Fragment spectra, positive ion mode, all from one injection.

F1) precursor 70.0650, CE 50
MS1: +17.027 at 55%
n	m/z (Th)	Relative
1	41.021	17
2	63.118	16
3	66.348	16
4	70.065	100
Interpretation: Ion formula C4H8N+; adduct and structure open. Possibly formed in the source. Observed at 547 s.

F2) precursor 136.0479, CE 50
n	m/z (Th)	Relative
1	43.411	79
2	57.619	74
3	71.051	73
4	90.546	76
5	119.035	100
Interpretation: Ion formula C4H7N3NaO+; adduct and structure open. This ion alone may not settle the call. The spectrum may be mixed. Observed at 548 s.

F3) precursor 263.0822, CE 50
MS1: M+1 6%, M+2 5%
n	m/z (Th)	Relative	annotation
1	118.333	71
2	160.967	84	C3H6KO3S+
3	263.082	100	precursor
Interpretation: Ion formula C8H20KN2O3S+; adduct and structure open. Likely class: Organic sulfonic acids and derivatives. This ion alone may not settle the call. Estimated probability 0.98. Observed at 548 s.

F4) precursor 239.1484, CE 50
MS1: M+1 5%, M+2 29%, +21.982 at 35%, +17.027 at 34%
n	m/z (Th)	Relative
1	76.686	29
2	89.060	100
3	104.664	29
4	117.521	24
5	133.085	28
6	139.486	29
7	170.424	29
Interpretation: Ion formula C10H23O6+; adduct and structure open. A better scan would help confirm this. Some main peaks are unassigned, so the spectrum may be mixed. Observed at 545 s.

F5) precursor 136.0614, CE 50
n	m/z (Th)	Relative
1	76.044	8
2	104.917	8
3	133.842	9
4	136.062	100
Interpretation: Ion formula probably C5H6N5+. The spectrum may be mixed. Observed at 546 s.

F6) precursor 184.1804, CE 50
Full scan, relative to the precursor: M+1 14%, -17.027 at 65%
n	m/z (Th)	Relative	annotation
1	72.081	100	C4H10N+
2	113.107	81	C6H13N2+
3	136.899	21
4	155.769	26
Interpretation: Ion C10H22N3+, likely [M+H]+ of C10H21N3; structure open. Estimated probability 0.78. Observed at 545 s.

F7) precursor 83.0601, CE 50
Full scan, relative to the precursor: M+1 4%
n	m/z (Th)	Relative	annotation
1	42.034	100	C2H4N+
2	49.610	3
3	61.740	4
4	63.067	3
5	83.060	43	precursor
Interpretation: Ion formula C4H7N2+; adduct and structure open. A better scan would help confirm this. Estimated probability 0.97. Observed at 548 s.

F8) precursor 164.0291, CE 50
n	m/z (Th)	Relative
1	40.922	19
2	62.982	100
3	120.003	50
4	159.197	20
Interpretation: Likely inorganic or metal-containing ion. A better scan would help confirm this. Estimated probability 0.78. Observed at 547 s.

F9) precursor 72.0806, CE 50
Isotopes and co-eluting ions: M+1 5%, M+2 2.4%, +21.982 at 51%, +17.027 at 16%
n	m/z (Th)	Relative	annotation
1	44.050	14	C2H6N+
2	46.579	4
3	55.054	41	C4H7+
4	72.081	100	precursor
Interpretation: Ion C4H10N+, likely [M+H]+ of C4H9N; structure open. Estimated probability 0.88. Observed at 547 s.
Structure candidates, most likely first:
  Pyrrolidine, C1CCNC1 as [M+H]+ 22%
  1-aminobutan-2-ol, CCC(O)CN as [M+H-H2O]+ 3%
  not listed 75%

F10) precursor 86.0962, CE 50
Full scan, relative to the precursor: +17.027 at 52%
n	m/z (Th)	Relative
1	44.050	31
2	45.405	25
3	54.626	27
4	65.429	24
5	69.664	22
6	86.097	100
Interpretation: Ion formula C5H12N+; adduct and structure open. A better scan would help confirm this. Observed at 548 s.

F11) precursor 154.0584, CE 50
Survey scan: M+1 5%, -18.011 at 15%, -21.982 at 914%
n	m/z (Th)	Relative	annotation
1	43.375	5
2	51.885	5
3	60.155	5
4	124.871	4
5	136.048	100	C4H7N3NaO+
6	154.059	8	precursor
Interpretation: Ion C4H9N3NaO2+, likely [M+Na]+ of C4H9N3O2; structure open. Likely class: Carboxylic acids and derivatives. A better scan would help confirm this. Estimated probability 0.73. Observed at 547 s.
Structure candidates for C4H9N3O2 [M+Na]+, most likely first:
  Creatine, CN(CC(=O)O)C(=N)N 32%
  not listed 68%

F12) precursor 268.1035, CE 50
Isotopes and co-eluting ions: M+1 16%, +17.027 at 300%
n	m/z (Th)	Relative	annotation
1	50.137	10
2	51.059	12
3	74.141	11
4	77.139	11
5	93.799	10
6	131.750	12
7	136.062	100	C5H6N5+
Interpretation: Ion formula C10H14N5O4+; adduct and structure open. A better scan would help confirm this. Estimated probability 0.95. Observed at 546 s.
Structure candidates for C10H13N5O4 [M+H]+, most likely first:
  2-(hydroxymethyl)-5-(2-imino-1H-purin-9-yl)oxolane-3,4-diol, N=c1nc2c(c[nH]1)ncn2C1OC(CO)C(O)C1O 13%
  Adenosine, Nc1ncnc2c1ncn2C1OC(CO)C(O)C1O 4%
  2-(6-aminopurin-9-yl)oxane-3,4,5-triol, Nc1ncnc2c1ncn2C1OCC(O)C(O)C1O 4%
  not listed 79%

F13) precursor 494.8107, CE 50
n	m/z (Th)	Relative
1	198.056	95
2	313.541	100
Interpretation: Likely inorganic or metal-containing ion. A better scan would help confirm this. Estimated probability 0.78. Observed at 547 s.

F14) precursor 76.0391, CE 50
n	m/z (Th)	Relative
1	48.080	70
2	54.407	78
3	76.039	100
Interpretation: Ion formula probably C2H6NO2+. A better scan would help confirm this. Observed at 546 s.

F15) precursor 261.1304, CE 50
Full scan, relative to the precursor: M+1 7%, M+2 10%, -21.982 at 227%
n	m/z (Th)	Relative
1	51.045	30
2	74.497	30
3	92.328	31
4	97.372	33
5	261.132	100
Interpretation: Ion formula C10H22NaO6+; adduct and structure open. This ion alone may not settle the call. Observed at 546 s.

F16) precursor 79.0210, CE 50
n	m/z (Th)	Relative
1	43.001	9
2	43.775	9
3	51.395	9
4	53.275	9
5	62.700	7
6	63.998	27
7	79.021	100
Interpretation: Ion formula C2H7OS+; adduct and structure open. A better scan would help confirm this. Observed at 545 s.

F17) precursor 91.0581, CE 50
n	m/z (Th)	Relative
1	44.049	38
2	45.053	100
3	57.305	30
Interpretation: Ion formula C3H8NO2+; adduct and structure open. What was isolated is the M+1 isotope of that ion. The spectrum may be mixed. Observed at 545 s.

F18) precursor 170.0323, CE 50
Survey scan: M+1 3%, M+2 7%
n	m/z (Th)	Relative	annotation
1	125.108	31
2	152.022	100	C4H7KN3O+
3	160.902	29
4	170.032	37	precursor
Interpretation: Likely Creatine, CN(CC(=O)O)C(=N)N (C4H9N3O2, [M+K]+). Likely class: Carboxylic acids and derivatives. This ion alone may not settle the call. Estimated probability 0.85. Observed at 545 s.

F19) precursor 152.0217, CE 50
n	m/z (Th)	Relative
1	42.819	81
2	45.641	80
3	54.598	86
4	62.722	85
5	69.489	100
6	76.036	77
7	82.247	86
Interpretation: Ion formula C4H7KN3O+; adduct and structure open. This ion alone may not settle the call. Some main peaks are unassigned, so the spectrum may be mixed. Observed at 548 s.

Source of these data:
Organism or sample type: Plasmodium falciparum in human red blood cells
Instrument: Thermo Orbitrap Exploris 240
This injection: health: infected; strain: PfD7-GFP; time: 8 h; material: red blood cells; dose: 41 µM; chromatography: HILIC; Atlantis Premier BEH Z-HILIC (100 x 2.1mm, 1.7um)
Title: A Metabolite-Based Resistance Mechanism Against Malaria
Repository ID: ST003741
